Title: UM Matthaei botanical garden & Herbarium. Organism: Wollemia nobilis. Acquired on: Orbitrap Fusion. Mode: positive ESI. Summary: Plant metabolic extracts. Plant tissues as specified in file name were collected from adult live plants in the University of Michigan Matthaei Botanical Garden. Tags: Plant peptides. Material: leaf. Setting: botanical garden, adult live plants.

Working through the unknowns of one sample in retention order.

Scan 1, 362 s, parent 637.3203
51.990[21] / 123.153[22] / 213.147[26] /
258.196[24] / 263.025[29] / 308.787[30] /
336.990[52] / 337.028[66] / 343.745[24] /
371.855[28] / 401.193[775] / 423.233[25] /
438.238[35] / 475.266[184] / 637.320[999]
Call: Likely formula C31H50O12 ([M+Na]+, ion C31H50NaO12+). Likely class: Prenol lipids. This ion alone may not settle the call. (p = 0.82).
Assigned peaks: 401.193 = C21H30NaO6+; 475.266 = C25H40NaO7+; 637.320 = C31H50NaO12+ (precursor)

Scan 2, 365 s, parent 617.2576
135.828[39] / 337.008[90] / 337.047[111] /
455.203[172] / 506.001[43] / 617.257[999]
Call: The ion is C30H42NaO12+. A better scan would help confirm this.

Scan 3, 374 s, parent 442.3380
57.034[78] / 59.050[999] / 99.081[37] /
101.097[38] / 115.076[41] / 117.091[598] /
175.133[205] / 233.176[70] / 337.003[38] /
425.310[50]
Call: Likely PPG (7), CC(O)COC(C)COC(C)COC(C)COC(C)COC(C)COC(C)CO (C21H44O8, [M+NH4]+). Likely class: Organooxygen compounds. (p = 0.86).
Chance of each structure for C21H44O8 [M+NH4]+: PPG (7), CC(O)COC(C)COC(C)COC(C)COC(C)COC(C)COC(C)CO 86%; CC(O)COCC(C)OCC(C)OCC(C)OCC(C)OCC(C)OCC(C)O 3%; other 11%
Assigned peaks: 57.034 = C3H5O+; 59.050 = C3H7O+; 115.076 = C6H11O2+; 117.091 = C6H13O2+; 175.133 = C9H19O3+; 233.176 = C12H25O4+; 425.310 = C21H45O8+

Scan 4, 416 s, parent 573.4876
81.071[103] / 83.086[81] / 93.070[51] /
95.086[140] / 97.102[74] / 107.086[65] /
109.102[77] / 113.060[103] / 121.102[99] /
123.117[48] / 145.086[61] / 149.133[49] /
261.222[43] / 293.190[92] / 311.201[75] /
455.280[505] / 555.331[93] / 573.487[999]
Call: The ion is C37H65O4+. Likely class: Glycerolipids. A better scan would help confirm this. (p = 0.96).
Assigned peaks: 81.071 = C6H9+; 83.086 = C6H11+; 93.070 = C7H9+; 95.086 = C7H11+; 97.102 = C7H13+; 107.086 = C8H11+; 109.102 = C8H13+; 113.060 = C6H9O2+; 121.102 = C9H13+; 123.117 = C9H15+; 145.086 = C7H13O3+; 149.133 = C11H17+; 261.222 = C18H29O+; 293.190 = C21H25O+; 311.201 = C21H27O2+; 573.487 = C37H65O4+ (precursor)

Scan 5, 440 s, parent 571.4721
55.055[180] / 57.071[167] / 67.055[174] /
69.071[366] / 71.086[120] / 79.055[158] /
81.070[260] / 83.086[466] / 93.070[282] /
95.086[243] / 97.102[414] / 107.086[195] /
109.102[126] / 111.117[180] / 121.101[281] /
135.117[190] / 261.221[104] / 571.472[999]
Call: Best ion formula, uncertain: C37H63O4+.
Assigned peaks: 55.055 = C4H7+; 57.071 = C4H9+; 67.055 = C5H7+; 69.071 = C5H9+; 71.086 = C5H11+; 79.055 = C6H7+; 81.070 = C6H9+; 83.086 = C6H11+; 93.070 = C7H9+; 95.086 = C7H11+; 97.102 = C7H13+; 107.086 = C8H11+; 109.102 = C8H13+; 111.117 = C8H15+; 121.101 = C9H13+; 135.117 = C10H15+; 261.221 = C18H29O+; 571.472 = C37H63O4+ (precursor)

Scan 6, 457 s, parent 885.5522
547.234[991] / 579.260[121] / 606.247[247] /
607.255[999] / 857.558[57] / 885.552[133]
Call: Tentatively Pheophytin-b, C=Cc1c(C)c2cc3nc(c4c5[nH]c(cc6nc(cc1[nH]2)C(C=O)=C6CC)c(C)c5C(=O)C4C(=O)OC)C(CCC(=O)OCC=C(C)CCCC(C)CCCC(C)CCCC(C)C)C3C or a related isomer (C55H72N4O6, [M+H]+). Likely class: Tetrapyrroles and derivatives. (p = 0.67).
Chance of each structure for C55H72N4O6 [M+H]+: Pheophytin-b, C=Cc1c(C)c2cc3nc(c4c5[nH]c(cc6nc(cc1[nH]2)C(C=O)=C6CC)c(C)c5C(=O)C4C(=O)OC)C(CCC(=O)OCC=C(C)CCCC(C)CCCC(C)CCCC(C)C)C3C 67%; other 33%
Assigned peaks: 547.234 = C33H31N4O4+; 579.260 = C34H35N4O5+; 606.247 = C35H34N4O6+•; 607.255 = C35H35N4O6+; 857.558 = C54H73N4O5+; 885.552 = C55H73N4O6+ (precursor)

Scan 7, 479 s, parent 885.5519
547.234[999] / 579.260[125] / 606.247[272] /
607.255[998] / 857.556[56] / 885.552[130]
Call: Tentatively Pheophytin-b, C=Cc1c(C)c2cc3nc(c4c5[nH]c(cc6nc(cc1[nH]2)C(C=O)=C6CC)c(C)c5C(=O)C4C(=O)OC)C(CCC(=O)OCC=C(C)CCCC(C)CCCC(C)CCCC(C)C)C3C or a related isomer (C55H72N4O6, [M+H]+). Likely class: Tetrapyrroles and derivatives. (p = 0.67).
Chance of each structure for C55H72N4O6 [M+H]+: Pheophytin-b, C=Cc1c(C)c2cc3nc(c4c5[nH]c(cc6nc(cc1[nH]2)C(C=O)=C6CC)c(C)c5C(=O)C4C(=O)OC)C(CCC(=O)OCC=C(C)CCCC(C)CCCC(C)CCCC(C)C)C3C 67%; other 33%
Assigned peaks: 547.234 = C33H31N4O4+; 579.260 = C34H35N4O5+; 606.247 = C35H34N4O6+•; 607.255 = C35H35N4O6+; 857.556 = C54H73N4O5+; 885.552 = C55H73N4O6+ (precursor)

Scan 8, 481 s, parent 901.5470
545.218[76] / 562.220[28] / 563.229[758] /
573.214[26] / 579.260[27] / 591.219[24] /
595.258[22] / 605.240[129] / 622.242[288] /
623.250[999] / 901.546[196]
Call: Tentatively C=CC1=C(C)C2=NC1=CC1=NC(=C(CC)C1=CO)C=c1[nH]c3c(c1C)C(=O)C(O)(C(=O)OC)C=3C1=NC(=C2)C(C)C1CCC(=O)OCC=C(C)CCCC(C)CCCC(C)CCCC(C)C or a related isomer (C55H72N4O7, [M+H]+). (p = 0.51).
Chance of each structure for C55H72N4O7 [M+H]+: C=CC1=C(C)C2=NC1=CC1=NC(=C(CC)C1=CO)C=c1[nH]c3c(c1C)C(=O)C(O)(C(=O)OC)C=3C1=NC(=C2)C(C)C1CCC(=O)OCC=C(C)CCCC(C)CCCC(C)CCCC(C)C 51%; other 49%
Assigned peaks: 545.218 = C33H29N4O4+; 563.229 = C33H31N4O5+; 605.240 = C35H33N4O6+; 622.242 = C35H34N4O7+•; 623.250 = C35H35N4O7+; 901.546 = C55H73N4O7+ (precursor)

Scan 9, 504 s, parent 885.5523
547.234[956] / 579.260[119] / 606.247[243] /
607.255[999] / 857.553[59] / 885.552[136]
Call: Tentatively Pheophytin-b, C=Cc1c(C)c2cc3nc(c4c5[nH]c(cc6nc(cc1[nH]2)C(C=O)=C6CC)c(C)c5C(=O)C4C(=O)OC)C(CCC(=O)OCC=C(C)CCCC(C)CCCC(C)CCCC(C)C)C3C or a related isomer (C55H72N4O6, [M+H]+). Likely class: Tetrapyrroles and derivatives. (p = 0.67).
Chance of each structure for C55H72N4O6 [M+H]+: Pheophytin-b, C=Cc1c(C)c2cc3nc(c4c5[nH]c(cc6nc(cc1[nH]2)C(C=O)=C6CC)c(C)c5C(=O)C4C(=O)OC)C(CCC(=O)OCC=C(C)CCCC(C)CCCC(C)CCCC(C)C)C3C 67%; other 33%
Assigned peaks: 547.234 = C33H31N4O4+; 579.260 = C34H35N4O5+; 606.247 = C35H34N4O6+•; 607.255 = C35H35N4O6+; 885.552 = C55H73N4O6+ (precursor)

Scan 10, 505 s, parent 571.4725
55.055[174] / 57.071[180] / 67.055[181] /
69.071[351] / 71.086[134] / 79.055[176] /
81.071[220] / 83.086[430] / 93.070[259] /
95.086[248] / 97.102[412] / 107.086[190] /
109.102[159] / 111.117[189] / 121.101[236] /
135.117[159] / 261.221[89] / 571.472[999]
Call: Best ion formula, uncertain: C37H63O4+.
Assigned peaks: 55.055 = C4H7+; 57.071 = C4H9+; 67.055 = C5H7+; 69.071 = C5H9+; 71.086 = C5H11+; 79.055 = C6H7+; 81.071 = C6H9+; 83.086 = C6H11+; 93.070 = C7H9+; 95.086 = C7H11+; 97.102 = C7H13+; 107.086 = C8H11+; 109.102 = C8H13+; 111.117 = C8H15+; 121.101 = C9H13+; 135.117 = C10H15+; 571.472 = C37H63O4+ (precursor)
